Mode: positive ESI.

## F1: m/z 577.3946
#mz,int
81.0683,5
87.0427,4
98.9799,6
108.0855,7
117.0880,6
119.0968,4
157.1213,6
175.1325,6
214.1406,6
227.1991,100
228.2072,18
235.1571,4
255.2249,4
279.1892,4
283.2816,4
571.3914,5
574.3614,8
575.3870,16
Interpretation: Ion formula probably C30H57O10+. (p = 0.78). Elutes at 514 s.
Fragment ions: 227.1991 = C14H27O2+; 175.1325 = C9H19O3+; 157.1213 = C9H17O2+
Possible structures for C30H56O10 [M+H]+ (probability): C=C(C)C(=O)OCCOCCOCCOCCOCCOCCOCCOC(=O)CCCCCCCCCCC (0.20); CCCCCCCCCCCC(O)CC(=O)OC(CCCCCCC)CC(=O)OC1OC(CO)C(O)C(O)C1O (0.13); CCCCCCCCCCCC(CC(=O)OC(=O)CC(O)CCCCCCC)OC1OC(CO)C(O)C(O)C1O (0.04); none of these (0.63)

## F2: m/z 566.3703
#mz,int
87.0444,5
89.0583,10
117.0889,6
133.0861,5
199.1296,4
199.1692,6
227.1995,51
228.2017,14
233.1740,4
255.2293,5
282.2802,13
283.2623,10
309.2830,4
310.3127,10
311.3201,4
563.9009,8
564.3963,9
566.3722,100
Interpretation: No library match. No confident formula. Fragments with one fitting formula: 133.0861 C6H13O3+, 87.0444 C4H7O2+. Elutes at 515 s.

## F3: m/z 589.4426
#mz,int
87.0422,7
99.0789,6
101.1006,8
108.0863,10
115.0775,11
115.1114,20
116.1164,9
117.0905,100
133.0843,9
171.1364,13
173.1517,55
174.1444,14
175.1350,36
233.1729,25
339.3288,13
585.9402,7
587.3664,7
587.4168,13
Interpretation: Ion formula probably C36H61O6+. A better scan would help confirm this. Elutes at 516 s.

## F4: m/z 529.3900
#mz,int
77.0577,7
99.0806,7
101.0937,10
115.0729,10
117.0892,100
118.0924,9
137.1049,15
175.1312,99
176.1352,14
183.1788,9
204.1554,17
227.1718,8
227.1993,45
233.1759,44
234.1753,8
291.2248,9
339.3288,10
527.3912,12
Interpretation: Ion formula probably C33H53O5+. A better scan would help confirm this. Elutes at 516 s.

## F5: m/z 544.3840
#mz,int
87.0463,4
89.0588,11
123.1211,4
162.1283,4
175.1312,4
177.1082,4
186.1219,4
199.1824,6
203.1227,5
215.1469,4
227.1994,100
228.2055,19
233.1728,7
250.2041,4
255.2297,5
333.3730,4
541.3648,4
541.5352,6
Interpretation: Ion formula probably C29H54NO8+. (p = 0.54). Elutes at 516 s.
Fragment ions: 255.2297 = C16H31O2+; 233.1728 = C12H25O4+; 227.1994 = C14H27O2+; 162.1283 = C11H16N+

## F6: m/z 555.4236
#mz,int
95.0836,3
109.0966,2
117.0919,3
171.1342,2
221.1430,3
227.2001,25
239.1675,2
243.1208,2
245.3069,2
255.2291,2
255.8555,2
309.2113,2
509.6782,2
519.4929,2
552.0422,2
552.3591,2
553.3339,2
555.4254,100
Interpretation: Tentatively CCCCCCCCCCCC(=O)OCCOCCOCCOCCOCCOCCCCCCCC or a related isomer (C30H60O7, [M+Na]+). A better scan would help confirm this. (p = 0.60). Elutes at 517 s.
Fragment ions: 555.4254 = precursor; 227.2001 = C14H27O2+
Possible structures for C30H60O7 [M+Na]+ (probability): CCCCCCCCCCCC(=O)OCCOCCOCCOCCOCCOCCCCCCCC (0.60); none of these (0.40)

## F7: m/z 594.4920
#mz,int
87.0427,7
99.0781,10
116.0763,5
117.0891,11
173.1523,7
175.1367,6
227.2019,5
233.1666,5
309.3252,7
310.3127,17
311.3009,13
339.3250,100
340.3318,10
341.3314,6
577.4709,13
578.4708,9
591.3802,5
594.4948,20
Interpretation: Ion formula probably C32H68NO8+. This ion alone may not settle the call. Much of the strong signal is not assigned to this ion. Elutes at 517 s.

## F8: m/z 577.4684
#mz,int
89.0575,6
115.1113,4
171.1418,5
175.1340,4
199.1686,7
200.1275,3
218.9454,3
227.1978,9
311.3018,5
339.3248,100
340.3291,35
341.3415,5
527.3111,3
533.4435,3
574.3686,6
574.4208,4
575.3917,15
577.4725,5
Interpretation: Ion formula probably C32H65O8+. A better scan would help confirm this. (p = 0.81). Elutes at 518 s.
Fragment ions: 577.4725 = precursor; 341.3415 = C22H45O2+; 339.3248 = C22H43O2+; 199.1686 = C12H23O2+
Possible structures for C32H64O8 [M+H]+ (probability): CCCCCCCCCCCCCCCCCC(=O)OCCCCOCCOCCOCCOCCOCCO (0.10); CCCCCCCCC=CCCCCCCCCOCCOCCOCCOCCOCCOCCOCCO (0.03); none of these (0.87)

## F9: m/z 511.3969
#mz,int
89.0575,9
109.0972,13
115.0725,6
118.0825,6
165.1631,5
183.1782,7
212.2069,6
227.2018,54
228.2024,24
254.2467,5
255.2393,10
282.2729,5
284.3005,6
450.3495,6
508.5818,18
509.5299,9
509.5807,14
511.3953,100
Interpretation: Ion formula probably C28H56NaO6+. Elutes at 520 s.

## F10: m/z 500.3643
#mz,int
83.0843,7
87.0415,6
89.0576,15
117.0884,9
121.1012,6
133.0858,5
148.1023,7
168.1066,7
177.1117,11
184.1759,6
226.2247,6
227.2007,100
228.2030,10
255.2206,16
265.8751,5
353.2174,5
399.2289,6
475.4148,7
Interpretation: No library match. No confident formula. Fragments with one fitting formula: 121.1012 C9H13+, 83.0843 C6H11+. Elutes at 520 s.

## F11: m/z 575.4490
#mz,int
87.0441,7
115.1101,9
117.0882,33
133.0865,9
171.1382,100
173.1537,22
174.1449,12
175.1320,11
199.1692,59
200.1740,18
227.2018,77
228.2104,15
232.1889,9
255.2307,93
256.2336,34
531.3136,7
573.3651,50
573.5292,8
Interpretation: The ion is C32H63O8+. A better scan would help confirm this. (p = 0.90). Elutes at 521 s.
Fragment ions: 255.2307 = C16H31O2+; 199.1692 = C12H23O2+; 175.1320 = C9H19O3+; 173.1537 = C10H21O2+; 171.1382 = C10H19O2+; 87.0441 = C4H7O2+
Possible structures for C32H62O8 [M+H]+ (probability): CCCCCCCCCCCC(=O)OCCOCCOCCOCCOCCOC(=O)CCCCCCCCC (0.10); none of these (0.90)

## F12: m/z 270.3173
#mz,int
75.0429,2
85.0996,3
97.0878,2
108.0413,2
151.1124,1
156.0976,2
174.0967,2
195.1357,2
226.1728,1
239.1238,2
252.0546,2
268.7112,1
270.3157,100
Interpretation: Ion formula probably C18H40N+. A better scan would help confirm this. Elutes at 522 s.

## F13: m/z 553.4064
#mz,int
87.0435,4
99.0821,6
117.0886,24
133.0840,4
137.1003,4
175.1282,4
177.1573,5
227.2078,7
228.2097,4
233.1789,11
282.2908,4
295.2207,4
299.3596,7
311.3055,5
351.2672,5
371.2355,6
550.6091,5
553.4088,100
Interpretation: Ion formula probably C30H58NaO7+. This ion alone may not settle the call. Elutes at 523 s.

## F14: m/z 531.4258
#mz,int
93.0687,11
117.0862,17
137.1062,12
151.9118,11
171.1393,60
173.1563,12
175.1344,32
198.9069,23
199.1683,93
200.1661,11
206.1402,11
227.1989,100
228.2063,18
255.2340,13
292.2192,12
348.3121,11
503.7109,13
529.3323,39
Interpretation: Ion formula probably C30H59O7+. Elutes at 524 s.

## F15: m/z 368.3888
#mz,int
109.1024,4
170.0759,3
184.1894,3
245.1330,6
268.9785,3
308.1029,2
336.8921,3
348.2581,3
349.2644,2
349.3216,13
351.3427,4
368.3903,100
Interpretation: Ion formula probably C24H50NO+. A better scan would help confirm this. Elutes at 530 s.

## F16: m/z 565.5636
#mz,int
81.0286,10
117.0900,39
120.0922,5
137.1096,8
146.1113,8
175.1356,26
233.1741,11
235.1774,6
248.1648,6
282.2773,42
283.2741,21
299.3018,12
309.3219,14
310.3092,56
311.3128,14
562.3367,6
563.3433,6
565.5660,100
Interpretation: Likely N-[2-(hexadecanoylamino)ethyl]octadecanamide, CCCCCCCCCCCCCCCCCC(=O)NCCNC(=O)CCCCCCCCCCCCCCC or a close isomer (C36H72N2O2, [M+H]+). Likely class: Fatty Acyls. (p = 0.73). Elutes at 532 s.
Fragment ions: 565.5660 = precursor; 310.3092 = C20H40NO+; 283.2741 = C17H35N2O+; 282.2773 = C18H36NO+; 175.1356 = C12H17N+•; 117.0900 = C6H13O2+
Possible structures for C36H72N2O2 [M+H]+ (probability): N-[2-(hexadecanoylamino)ethyl]octadecanamide, CCCCCCCCCCCCCCCCCC(=O)NCCNC(=O)CCCCCCCCCCCCCCC (0.73); none of these (0.27)

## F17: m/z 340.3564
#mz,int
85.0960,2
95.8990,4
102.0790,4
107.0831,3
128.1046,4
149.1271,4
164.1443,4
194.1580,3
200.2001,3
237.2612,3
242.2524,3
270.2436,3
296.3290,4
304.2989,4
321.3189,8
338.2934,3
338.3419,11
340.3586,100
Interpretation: Ion formula probably C22H46NO+. A better scan would help confirm this. Elutes at 533 s.

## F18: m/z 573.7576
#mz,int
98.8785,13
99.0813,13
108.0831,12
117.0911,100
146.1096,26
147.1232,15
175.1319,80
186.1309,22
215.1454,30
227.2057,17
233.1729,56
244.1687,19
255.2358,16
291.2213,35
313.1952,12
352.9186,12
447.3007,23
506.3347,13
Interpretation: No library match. No confident formula. Fragments with one fitting formula: 147.1232 C5H15N4O+, 117.0911 C6H13O2+. Elutes at 534 s.

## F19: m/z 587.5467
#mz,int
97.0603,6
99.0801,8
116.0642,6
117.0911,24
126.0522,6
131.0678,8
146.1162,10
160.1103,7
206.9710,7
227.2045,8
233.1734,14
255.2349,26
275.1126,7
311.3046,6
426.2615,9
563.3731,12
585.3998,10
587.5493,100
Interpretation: The ion is C36H72N2NaO2+. This ion alone may not settle the call. Elutes at 538 s.

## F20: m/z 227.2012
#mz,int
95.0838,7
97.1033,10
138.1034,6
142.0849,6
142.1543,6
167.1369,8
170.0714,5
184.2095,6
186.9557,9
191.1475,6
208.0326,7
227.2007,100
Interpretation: The ion is C14H27O2+. A better scan would help confirm this. Elutes at 539 s.

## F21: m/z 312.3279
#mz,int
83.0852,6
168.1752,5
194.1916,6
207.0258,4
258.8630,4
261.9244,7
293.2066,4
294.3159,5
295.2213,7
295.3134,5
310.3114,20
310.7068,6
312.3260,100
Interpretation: Ion formula probably C20H42NO+. A better scan would help confirm this. Elutes at 539 s.

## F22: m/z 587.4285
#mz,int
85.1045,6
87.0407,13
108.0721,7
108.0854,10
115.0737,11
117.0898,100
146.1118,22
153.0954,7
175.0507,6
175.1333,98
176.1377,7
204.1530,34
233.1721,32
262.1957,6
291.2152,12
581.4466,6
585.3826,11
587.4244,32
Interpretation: Ion formula probably C36H59O6+. A better scan would help confirm this. (p = 0.81). Elutes at 545 s.
Fragment ions: 587.4244 = precursor; 291.2152 = C15H31O5+; 175.1333 = C9H19O3+; 117.0898 = C6H13O2+

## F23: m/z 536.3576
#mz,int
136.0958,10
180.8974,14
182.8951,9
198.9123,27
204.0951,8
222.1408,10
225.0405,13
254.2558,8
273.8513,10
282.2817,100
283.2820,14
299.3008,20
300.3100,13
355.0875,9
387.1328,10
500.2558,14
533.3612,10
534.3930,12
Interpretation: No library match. No confident formula. Fragments with one fitting formula: 136.0958 C5H14NO3+. Elutes at 546 s.

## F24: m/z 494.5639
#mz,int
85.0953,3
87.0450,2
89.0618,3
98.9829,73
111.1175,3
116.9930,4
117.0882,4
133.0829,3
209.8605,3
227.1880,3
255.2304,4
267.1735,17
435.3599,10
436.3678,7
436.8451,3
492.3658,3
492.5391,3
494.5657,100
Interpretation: Ion formula probably C34H72N+. A better scan would help confirm this. Elutes at 548 s.

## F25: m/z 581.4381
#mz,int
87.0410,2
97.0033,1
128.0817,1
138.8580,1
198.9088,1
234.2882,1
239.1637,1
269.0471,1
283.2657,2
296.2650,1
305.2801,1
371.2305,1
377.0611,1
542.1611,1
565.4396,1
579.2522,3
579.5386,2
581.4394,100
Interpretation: Ion formula probably C32H62NaO7+. A better scan would help confirm this. Elutes at 549 s.

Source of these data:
Organism: Homo sapiens
Mass spectrometer: maXis
Preparation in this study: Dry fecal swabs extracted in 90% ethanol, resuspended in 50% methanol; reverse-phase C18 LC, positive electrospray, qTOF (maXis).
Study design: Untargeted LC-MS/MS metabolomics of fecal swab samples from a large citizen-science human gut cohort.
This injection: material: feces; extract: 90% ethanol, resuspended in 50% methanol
Study: AmericanGut3K dataset
